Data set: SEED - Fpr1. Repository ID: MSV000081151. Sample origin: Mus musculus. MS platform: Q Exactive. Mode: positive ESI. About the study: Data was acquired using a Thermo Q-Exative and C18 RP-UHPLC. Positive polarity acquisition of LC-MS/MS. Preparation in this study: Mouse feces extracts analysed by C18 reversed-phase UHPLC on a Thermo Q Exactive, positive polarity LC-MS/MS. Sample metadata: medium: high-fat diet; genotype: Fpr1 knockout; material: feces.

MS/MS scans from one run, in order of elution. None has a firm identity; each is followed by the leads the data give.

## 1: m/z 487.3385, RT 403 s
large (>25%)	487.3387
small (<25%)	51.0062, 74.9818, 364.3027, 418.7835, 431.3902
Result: The ion is C28H48NaO5+. Another ion of the same compound would help confirm this.

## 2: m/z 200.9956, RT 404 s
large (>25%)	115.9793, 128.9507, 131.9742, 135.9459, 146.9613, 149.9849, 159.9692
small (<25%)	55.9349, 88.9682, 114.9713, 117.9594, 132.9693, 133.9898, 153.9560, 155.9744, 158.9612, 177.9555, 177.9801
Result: Likely inorganic or metal-containing ion.

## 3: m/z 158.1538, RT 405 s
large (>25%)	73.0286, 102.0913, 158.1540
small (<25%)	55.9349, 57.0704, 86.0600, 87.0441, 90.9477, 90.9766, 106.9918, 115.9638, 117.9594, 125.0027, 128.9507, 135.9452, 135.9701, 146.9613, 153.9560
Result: C9H20NO+; most likely C9H19NO as [M+H]+. No structure assigned.
